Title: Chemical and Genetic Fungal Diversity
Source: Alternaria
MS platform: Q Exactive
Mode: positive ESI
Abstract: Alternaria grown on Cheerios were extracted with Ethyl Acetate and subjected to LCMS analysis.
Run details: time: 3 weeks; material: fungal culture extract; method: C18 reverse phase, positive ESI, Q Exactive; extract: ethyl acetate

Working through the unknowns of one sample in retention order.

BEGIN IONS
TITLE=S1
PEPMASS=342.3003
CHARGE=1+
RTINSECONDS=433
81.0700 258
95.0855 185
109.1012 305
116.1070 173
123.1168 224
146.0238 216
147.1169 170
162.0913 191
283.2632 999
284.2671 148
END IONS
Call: C20H40NO3+; most likely C20H36O3 as [M+NH4]+. No structure assigned. Estimated probability 0.74.

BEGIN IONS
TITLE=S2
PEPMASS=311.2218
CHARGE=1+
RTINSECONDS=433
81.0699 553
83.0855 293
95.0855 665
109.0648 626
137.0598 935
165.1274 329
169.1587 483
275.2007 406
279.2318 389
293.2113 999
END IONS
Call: Precursor loses H2O to 293.2113, 2 H2O to 275.2007. C18H31O4+; most likely C18H30O4 as [M+H]+. No structure assigned. Estimated probability 0.83.

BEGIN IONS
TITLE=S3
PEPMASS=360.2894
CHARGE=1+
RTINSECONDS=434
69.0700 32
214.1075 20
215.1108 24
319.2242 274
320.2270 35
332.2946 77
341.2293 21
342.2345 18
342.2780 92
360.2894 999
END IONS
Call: Precursor loses H2O to 342.2780, CO to 332.2946. The ion is C23H38NO2+. This scan alone may not settle the call.

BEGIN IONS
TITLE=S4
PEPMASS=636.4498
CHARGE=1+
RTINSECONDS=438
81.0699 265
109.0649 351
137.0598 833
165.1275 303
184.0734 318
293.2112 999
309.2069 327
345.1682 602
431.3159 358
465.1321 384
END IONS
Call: Small ions: 165.1275 C11H17O+, 137.0598 C8H9O2+, 109.0649 C7H9O+.

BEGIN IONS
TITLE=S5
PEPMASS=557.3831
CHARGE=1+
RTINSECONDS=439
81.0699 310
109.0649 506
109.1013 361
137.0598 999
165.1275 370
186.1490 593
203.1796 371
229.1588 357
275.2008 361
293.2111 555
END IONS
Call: Best ion formula, uncertain: C34H53O6+. Estimated probability 0.80.

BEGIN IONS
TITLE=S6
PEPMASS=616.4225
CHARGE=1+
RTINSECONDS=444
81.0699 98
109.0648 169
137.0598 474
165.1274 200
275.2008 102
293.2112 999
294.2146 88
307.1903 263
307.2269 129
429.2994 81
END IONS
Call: Best ion formula, uncertain: C36H58NO7+. This ion alone may not settle the call. Estimated probability 0.73.

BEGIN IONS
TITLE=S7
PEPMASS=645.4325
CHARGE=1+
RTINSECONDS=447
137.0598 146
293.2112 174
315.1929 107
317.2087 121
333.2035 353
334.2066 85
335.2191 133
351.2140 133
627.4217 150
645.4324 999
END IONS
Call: Precursor loses H2O to 627.4217. C36H62NaO8+; most likely C36H62O8 as [M+Na]+. No structure assigned. Estimated probability 0.77.

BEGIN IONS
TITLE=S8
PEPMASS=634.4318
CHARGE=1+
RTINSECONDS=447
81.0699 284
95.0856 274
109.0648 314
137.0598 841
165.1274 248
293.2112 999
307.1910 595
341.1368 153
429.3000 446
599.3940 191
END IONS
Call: Precursor loses H2O + NH3 to 599.3940. C36H60NO8+; most likely C36H56O8 as [M+NH4]+. No structure assigned. Estimated probability 0.87.

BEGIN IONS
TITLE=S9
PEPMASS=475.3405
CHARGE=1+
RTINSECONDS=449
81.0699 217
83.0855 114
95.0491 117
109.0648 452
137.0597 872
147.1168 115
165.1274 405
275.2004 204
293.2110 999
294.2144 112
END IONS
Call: Small ions: 165.1274 C11H17O+, 109.0648 C7H9O+, 81.0699 C6H9+. Ranked ion formulas (unconfirmed): C29H47O5+ (96% of fragment height).

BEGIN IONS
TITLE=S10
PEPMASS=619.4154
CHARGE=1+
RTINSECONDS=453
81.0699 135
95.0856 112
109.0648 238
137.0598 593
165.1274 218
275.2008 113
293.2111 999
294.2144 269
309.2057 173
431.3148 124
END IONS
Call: Small ions: 165.1274 C11H17O+, 109.0648 C7H9O+, 81.0699 C6H9+. Ranked ion formulas (unconfirmed): C31H59N2O10+ (92% of fragment height).

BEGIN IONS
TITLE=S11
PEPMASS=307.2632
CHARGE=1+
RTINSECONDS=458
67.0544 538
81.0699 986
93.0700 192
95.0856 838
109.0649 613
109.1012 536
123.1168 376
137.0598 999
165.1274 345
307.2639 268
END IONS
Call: C20H35O2+; most likely C20H34O2 as [M+H]+. No structure assigned. Estimated probability 0.92.

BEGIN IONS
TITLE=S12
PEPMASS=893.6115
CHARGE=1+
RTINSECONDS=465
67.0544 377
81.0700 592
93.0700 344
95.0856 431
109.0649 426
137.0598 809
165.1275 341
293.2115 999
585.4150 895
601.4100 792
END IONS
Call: Small ions: 137.0598 C8H9O2+, 95.0856 C7H11+, 81.0700 C6H9+.

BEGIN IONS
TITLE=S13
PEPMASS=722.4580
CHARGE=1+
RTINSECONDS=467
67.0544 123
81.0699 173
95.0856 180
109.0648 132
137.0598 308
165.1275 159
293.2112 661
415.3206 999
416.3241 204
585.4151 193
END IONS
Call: Small ions: 137.0598 C8H9O2+, 95.0856 C7H11+, 81.0699 C6H9+.

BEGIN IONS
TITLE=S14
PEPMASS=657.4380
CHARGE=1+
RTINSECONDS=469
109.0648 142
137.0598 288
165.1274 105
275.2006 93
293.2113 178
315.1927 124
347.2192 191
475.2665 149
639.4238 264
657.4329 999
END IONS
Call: Small ions: 165.1274 C11H17O+, 109.0648 C7H9O+.

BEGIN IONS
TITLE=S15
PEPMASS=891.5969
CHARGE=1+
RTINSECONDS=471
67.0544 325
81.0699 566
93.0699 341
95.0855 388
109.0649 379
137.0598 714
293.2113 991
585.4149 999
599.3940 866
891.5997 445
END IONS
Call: Small ions: 137.0598 C8H9O2+, 95.0855 C7H11+, 81.0699 C6H9+.

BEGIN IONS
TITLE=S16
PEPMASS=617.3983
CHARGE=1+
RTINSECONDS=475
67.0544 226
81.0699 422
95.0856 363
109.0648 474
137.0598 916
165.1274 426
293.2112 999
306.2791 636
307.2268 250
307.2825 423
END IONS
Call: Small ions: 165.1274 C11H17O+, 109.0648 C7H9O+, 81.0699 C6H9+.

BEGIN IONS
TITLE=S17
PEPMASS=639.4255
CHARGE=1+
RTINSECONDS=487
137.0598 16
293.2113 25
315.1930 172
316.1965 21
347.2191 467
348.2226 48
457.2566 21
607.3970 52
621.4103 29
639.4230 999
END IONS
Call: C37H60NaO7+; most likely C37H60O7 as [M+Na]+. No structure assigned. Estimated probability 0.82.

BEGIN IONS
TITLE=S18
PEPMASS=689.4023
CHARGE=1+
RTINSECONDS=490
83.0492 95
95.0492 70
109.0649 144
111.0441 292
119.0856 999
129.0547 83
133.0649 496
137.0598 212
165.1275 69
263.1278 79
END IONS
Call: Small ions: 119.0856 C9H11+, 111.0441 C6H7O2+, 109.0649 C7H9O+. Ranked ion formulas (unconfirmed): C42H57O8+ (94% of fragment height).

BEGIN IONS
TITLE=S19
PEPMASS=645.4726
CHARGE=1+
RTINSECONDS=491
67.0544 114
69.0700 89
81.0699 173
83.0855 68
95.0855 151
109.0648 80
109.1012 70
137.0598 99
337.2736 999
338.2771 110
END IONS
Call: Best ion formula, uncertain: C39H65O7+. Estimated probability 0.63.

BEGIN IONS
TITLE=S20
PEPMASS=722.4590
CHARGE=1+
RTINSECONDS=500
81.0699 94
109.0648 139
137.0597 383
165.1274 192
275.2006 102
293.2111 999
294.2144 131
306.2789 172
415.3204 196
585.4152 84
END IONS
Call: Small ions: 165.1274 C11H17O+, 109.0648 C7H9O+, 81.0699 C6H9+. Ranked ion formulas (unconfirmed): C38H64N3O10+ (100% of fragment height).

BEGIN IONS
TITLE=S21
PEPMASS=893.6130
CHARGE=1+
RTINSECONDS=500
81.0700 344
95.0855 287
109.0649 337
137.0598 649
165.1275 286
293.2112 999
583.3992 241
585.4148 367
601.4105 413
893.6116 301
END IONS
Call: Small ions: 109.0649 C7H9O+, 95.0855 C7H11+, 81.0700 C6H9+.

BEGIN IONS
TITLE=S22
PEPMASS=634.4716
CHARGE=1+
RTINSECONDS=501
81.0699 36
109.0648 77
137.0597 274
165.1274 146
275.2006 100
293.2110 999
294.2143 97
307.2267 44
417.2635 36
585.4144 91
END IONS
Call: Small ions: 165.1274 C11H17O+, 109.0648 C7H9O+.

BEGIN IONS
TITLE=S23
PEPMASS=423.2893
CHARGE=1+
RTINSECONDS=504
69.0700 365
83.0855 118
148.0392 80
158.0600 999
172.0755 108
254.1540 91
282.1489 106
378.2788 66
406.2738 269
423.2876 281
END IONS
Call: The ion is C28H39O3+. This scan alone may not settle the call. Much of the strong signal is not assigned to this ion.

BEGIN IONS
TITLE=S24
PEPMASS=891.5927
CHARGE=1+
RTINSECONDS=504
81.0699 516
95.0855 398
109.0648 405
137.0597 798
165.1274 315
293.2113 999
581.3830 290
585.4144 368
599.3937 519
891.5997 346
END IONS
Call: Small ions: 109.0648 C7H9O+, 95.0855 C7H11+, 81.0699 C6H9+.

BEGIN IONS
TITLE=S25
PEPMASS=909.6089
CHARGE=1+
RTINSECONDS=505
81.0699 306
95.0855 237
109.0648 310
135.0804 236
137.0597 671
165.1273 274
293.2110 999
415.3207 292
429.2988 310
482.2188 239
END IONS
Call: Small ions: 165.1273 C11H17O+, 109.0648 C7H9O+, 81.0699 C6H9+.

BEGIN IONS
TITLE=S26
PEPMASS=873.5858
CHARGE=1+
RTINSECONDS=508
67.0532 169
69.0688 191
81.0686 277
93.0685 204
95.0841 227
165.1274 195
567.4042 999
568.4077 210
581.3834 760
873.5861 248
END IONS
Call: Small ions: 165.1274 C11H17O+.

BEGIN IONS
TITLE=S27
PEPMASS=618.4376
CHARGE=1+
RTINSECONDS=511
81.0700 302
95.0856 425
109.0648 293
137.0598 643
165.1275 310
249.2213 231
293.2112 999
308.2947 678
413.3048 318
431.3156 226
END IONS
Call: Small ions: 165.1275 C11H17O+, 137.0598 C8H9O2+, 95.0856 C7H11+. Ranked ion formulas (unconfirmed): C36H60NO7+ (96% of fragment height).

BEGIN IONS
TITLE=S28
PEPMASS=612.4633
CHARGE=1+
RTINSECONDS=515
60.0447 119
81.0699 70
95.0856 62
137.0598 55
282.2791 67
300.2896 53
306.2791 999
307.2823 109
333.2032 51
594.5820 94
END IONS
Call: Small ions: 95.0856 C7H11+, 81.0699 C6H9+, 60.0447 C2H6NO+.

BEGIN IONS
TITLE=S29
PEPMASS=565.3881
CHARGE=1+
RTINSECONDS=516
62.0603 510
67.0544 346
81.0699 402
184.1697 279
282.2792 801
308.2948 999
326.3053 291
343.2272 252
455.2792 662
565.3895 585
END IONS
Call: Small ions: 81.0699 C6H9+, 67.0544 C5H7+, 62.0603 C2H8NO+.

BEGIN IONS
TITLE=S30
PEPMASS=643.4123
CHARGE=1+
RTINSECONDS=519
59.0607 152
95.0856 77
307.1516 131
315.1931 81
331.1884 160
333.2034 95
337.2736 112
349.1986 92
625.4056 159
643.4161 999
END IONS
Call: Small ions: 95.0856 C7H11+, 59.0607 C2H7N2+.

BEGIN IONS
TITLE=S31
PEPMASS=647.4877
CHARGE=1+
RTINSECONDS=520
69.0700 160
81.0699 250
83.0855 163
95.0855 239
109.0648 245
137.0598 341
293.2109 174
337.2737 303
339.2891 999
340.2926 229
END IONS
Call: Best ion formula, uncertain: C37H68NaO7+. This ion alone may not settle the call. Estimated probability 0.54.

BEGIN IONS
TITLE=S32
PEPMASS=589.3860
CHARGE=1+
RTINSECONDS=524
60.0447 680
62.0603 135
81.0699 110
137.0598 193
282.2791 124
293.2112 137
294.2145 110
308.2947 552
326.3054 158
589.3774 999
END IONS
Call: Small ions: 81.0699 C6H9+, 62.0603 C2H8NO+, 60.0447 C2H6NO+. Ranked ion formulas (unconfirmed): C33H53N2O7+ (100% of fragment height).

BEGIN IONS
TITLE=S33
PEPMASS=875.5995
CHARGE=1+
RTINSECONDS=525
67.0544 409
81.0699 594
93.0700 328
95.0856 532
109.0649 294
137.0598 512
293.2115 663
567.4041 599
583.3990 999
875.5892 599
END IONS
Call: Small ions: 137.0598 C8H9O2+, 95.0856 C7H11+, 81.0699 C6H9+.

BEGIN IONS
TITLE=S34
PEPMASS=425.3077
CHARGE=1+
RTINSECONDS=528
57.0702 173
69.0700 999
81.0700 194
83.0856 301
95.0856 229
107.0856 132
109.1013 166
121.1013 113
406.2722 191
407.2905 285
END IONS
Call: Small ions: 95.0856 C7H11+, 83.0856 C6H11+, 69.0700 C5H9+.
